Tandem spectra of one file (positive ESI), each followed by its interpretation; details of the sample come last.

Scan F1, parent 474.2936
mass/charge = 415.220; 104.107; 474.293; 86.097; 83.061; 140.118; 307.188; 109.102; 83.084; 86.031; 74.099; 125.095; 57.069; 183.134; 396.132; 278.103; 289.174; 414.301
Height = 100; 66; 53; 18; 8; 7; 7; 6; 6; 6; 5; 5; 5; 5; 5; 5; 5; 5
ion = C19H37NaO6P+ (C3H9N lost); C5H14NO+; C22H46NNaO6P+ precursor; C5H12N+; -; -; -; C8H13+; -; -; -; C8H13O+; C4H9+; -; -; -; -; -
Which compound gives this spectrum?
Probably LPC O-14:1, C22H46NO6P, as [M+Na]+. This scan alone may not settle the call.

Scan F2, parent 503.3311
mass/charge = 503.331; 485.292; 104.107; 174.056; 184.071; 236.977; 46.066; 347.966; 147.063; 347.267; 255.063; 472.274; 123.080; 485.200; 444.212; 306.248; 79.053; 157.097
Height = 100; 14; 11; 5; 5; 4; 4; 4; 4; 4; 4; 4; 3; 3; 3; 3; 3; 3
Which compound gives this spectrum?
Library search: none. Formula: undetermined. By mass alone: 104.107 C5H14NO+, 46.066 C2H8N+. Possible markers: 104.107 (choline).

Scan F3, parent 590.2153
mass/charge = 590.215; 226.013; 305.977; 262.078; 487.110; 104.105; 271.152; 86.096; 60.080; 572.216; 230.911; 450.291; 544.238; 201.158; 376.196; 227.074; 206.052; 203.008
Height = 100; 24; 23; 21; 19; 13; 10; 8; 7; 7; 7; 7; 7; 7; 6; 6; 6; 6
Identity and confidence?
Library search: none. Formula: undetermined. By mass alone: 86.096 C5H12N+, 60.080 C3H10N+. Possible markers: 86.096 (leucine or isoleucine immonium).

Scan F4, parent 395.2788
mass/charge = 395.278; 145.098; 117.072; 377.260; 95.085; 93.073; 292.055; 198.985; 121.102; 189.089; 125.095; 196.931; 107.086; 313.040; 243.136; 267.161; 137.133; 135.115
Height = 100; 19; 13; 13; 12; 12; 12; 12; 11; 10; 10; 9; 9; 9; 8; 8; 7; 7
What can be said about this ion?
Ion formula probably C23H39O5+. This spectrum alone may not be enough to confirm it.

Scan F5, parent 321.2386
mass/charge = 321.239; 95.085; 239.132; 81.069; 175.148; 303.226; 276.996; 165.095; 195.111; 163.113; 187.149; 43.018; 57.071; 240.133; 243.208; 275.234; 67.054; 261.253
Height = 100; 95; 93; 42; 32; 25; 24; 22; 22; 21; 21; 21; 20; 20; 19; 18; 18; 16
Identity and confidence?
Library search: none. Formula: undetermined. Mass differences fit H2O to 303.226. By mass alone: 95.085 C7H11+, 67.054 C5H7+, 57.071 C4H9+, 43.018 C2H3O+.

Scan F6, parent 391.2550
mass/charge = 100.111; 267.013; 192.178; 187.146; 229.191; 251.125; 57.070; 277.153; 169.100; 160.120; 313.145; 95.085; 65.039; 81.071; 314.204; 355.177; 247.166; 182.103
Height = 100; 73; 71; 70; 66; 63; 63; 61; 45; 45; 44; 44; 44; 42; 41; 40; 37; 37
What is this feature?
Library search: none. Formula: undetermined. By mass alone: 65.039 C5H5+, 57.070 C4H9+.

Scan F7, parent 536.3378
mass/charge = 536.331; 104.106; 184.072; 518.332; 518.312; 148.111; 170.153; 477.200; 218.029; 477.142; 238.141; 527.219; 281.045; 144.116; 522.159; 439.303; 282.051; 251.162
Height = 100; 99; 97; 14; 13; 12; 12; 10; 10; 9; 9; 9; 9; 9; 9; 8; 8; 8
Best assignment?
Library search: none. Formula: undetermined. By mass alone: 104.106 C5H14NO+. Possible markers: 104.106 (choline).

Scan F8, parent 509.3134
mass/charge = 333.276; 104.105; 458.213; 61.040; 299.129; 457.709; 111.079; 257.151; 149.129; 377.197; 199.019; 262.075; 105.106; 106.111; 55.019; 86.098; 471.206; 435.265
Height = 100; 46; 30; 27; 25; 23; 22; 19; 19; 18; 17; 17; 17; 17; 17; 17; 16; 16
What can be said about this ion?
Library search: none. Formula: undetermined. By mass alone: 55.019 C3H3O+.

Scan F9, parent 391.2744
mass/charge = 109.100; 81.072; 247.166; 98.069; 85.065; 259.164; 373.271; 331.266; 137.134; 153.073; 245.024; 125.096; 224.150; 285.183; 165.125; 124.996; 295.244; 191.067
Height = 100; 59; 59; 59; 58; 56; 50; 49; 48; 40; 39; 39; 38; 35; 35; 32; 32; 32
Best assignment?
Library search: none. Formula: undetermined.

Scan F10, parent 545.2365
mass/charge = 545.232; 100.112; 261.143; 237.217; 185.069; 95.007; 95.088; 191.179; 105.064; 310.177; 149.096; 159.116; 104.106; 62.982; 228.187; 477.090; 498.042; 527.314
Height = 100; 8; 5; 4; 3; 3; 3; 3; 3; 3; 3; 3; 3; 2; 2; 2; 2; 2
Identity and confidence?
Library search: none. Formula: undetermined. By mass alone: 104.106 C5H14NO+, 100.112 C6H14N+. Possible markers: 104.106 (choline).

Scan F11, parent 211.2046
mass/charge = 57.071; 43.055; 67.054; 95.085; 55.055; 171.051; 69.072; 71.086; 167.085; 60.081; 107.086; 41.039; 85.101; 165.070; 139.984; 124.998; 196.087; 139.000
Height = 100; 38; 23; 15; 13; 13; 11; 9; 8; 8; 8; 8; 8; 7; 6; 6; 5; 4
ion = C4H9+; C3H7+; C5H7+; C7H11+; -; -; -; C5H11+; -; -; C8H11+; C3H5+; C6H13+; -; -; -; -; -
Best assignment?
Ion formula probably C14H27O+.
Candidates for C14H28O2 [M+H-H2O]+, with the chance of each: 0.30 Myristic acid, CCCCCCCCCCCCCC(=O)O | 0.70 none of these

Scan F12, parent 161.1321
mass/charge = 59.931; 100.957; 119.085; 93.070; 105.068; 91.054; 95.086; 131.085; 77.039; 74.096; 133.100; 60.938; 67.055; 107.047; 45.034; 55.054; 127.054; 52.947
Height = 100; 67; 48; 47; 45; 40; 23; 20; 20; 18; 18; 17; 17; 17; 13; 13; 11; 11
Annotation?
Ion formula probably C12H17+. Much of the strong signal is not assigned to this ion.

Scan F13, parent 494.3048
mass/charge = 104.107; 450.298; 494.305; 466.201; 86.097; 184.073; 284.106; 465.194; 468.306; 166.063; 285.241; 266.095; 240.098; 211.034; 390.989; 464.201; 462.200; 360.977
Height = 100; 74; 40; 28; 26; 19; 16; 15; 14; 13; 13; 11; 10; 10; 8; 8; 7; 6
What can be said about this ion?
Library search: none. Formula: undetermined. By mass alone: 104.107 C5H14NO+, 86.097 C5H12N+. Possible markers: 104.107 (choline).

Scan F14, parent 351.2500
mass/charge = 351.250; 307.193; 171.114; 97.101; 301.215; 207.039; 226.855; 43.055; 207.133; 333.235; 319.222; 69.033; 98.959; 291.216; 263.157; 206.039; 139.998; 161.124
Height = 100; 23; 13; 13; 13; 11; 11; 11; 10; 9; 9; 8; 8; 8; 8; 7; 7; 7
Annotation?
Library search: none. Formula: undetermined. Mass differences fit CH4O to 319.222. By mass alone: 97.101 C7H13+, 43.055 C3H7+.

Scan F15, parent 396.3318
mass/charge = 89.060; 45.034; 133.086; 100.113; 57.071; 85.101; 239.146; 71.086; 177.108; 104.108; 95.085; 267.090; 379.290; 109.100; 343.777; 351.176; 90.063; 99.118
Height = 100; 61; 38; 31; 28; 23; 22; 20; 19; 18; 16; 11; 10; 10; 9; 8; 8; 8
ion = C4H9O2+; C2H5O+; C6H13O3+; -; C4H9+; C6H13+; -; C5H11+; -; -; C7H11+; -; -; C8H13+; -; -; -; -
Which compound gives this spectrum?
C20H46NO6+; most likely C20H42O6 as [M+NH4]+. No structure assigned.
Candidates for C20H42O6 [M+NH4]+, with the chance of each: 0.38 2-[2-[2-[2-(2-decoxyethoxy)ethoxy]ethoxy]ethoxy]ethanol, CCCCCCCCCCOCCOCCOCCOCCOCCO | 0.03 CCCCCCCCC(C)OCCOCCOCCOCCOCCO | 0.59 none of these

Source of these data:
Source: Homo sapiens
Instrument: 6545 Q-TOF LC/MS
Dataset: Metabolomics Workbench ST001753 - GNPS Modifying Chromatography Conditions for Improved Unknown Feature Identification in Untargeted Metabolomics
